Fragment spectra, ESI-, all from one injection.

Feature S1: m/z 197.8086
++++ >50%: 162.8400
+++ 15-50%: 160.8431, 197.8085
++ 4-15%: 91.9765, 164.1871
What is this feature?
Reads as inorganic or metal-containing ion. This scan alone may not settle the call. (p = 0.78). It comes off at 65 s. Collision energy 53.

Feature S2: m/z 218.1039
++++ >50%: 71.0502 [C4H7O-], 88.0409 [C3H6NO2-], 146.0840, 218.1033 [C9H16NO5- (precursor)]
+++ 15-50%: 69.9131, 94.0043, 163.9242, 181.1863
Best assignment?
[M-H]- of C9H17NO5; best candidate, uncertain: pantothenic acid, CC(C)(CO)C(O)C(=O)NCCC(=O)O. This scan alone may not settle the call. (p = 0.68). It comes off at 68 s. Collision energy 53.
Possible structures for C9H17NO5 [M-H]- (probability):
- pantothenic acid, CC(C)(CO)C(O)C(=O)NCCC(=O)O (0.68)
- CC(C)(CO)C(O)C(=O)OCCC(N)=O (0.06)
- none of these (0.26)

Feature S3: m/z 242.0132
++++ >50%: 162.0572 [C9H8NO2- (SO3 lost)]
+++ 15-50%: 120.0470, 242.0136 [C9H8NO5S- (precursor)]
++ 4-15%: 132.0468 [C8H6NO-], 134.0623 [C8H8NO-], 160.0418 [C9H6NO2- (H2O3S lost)]
+ <4%: 79.9579, 108.0470
Annotation?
Ion C9H8NO5S-, likely [M-H]- of C9H9NO5S; structure open. (p = 0.88). It comes off at 65 s. Collision energy 53.
Possible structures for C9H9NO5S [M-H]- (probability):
- O=C1CCc2c(cccc2OS(=O)(=O)O)N1 (in silico) (0.14)
- O=C1CCc2cccc(OS(=O)(=O)O)c2N1 (in silico) (0.03)
- none of these (0.83)

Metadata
Sample origin: Rattus norvegicus
Mass spectrometer: Thermo Q Exactive Orbitrap
Study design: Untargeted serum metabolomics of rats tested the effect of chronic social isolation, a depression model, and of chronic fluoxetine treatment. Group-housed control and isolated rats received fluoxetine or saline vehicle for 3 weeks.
This injection: time: 3 weeks treatment; material: serum; health: control (group housed); treatment: vehicle (saline); group: Control
Project: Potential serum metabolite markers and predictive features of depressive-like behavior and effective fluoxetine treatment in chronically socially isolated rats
